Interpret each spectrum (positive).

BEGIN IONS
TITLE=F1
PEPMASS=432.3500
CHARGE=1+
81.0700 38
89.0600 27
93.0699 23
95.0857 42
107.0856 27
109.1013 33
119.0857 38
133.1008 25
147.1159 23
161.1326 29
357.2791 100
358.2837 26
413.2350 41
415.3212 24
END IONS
C27H46NO3+; most likely C27H42O3 as [M+NH4]+. No structure assigned. A better scan would help confirm this. Confidence 0.76. RT = 4.9 min.
Peak formulas, by exact mass: m/z 415.3212 C27H43O3+; m/z 357.2791 C24H37O2+; m/z 161.1326 C12H17+; m/z 147.1159 C11H15+; m/z 133.1008 C10H13+; m/z 119.0857 C9H11+; m/z 109.1013 C8H13+; m/z 107.0856 C8H11+; m/z 95.0857 C7H11+; m/z 93.0699 C7H9+; m/z 81.0700 C6H9+

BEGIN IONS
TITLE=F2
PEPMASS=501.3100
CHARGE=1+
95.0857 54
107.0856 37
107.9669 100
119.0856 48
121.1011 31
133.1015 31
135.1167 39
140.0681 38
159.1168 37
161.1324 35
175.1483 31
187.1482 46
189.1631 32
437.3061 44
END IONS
Low-mass fragments fit 161.1324 C12H17+, 159.1168 C12H15+, 135.1167 C10H15+, 133.1015 C10H13+, 121.1011 C9H13+, 119.0856 C9H11+, 107.0856 C8H11+, 95.0857 C7H11+. Formula: undetermined. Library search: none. RT = 4.9 min

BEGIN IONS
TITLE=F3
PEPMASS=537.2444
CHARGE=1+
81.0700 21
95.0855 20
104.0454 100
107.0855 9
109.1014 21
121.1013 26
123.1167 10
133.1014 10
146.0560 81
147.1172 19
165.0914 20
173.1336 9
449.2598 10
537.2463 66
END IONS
Low-mass fragments fit 173.1336 C13H17+, 147.1172 C11H15+, 133.1014 C10H13+, 123.1167 C9H15+, 121.1013 C9H13+, 109.1014 C8H13+, 107.0855 C8H11+, 95.0855 C7H11+, 81.0700 C6H9+. Formula: undetermined. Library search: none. RT = 5.0 min

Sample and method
Organism: Mus musculus
MS platform: Q Exactive
Preparation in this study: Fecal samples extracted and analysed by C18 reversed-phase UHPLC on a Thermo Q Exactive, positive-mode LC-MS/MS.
Medium: high-fat diet
Latitude and longitude as deposited: 42.06 N, 87.67 W
Treatment: control (no sleep disruption)
Time: day 4 of sleep disruption
Strain: C57BL/6N
Method: C18 RP UHPLC, Q Exactive, positive mode
Material: feces
Dataset: ONR MouseStudy
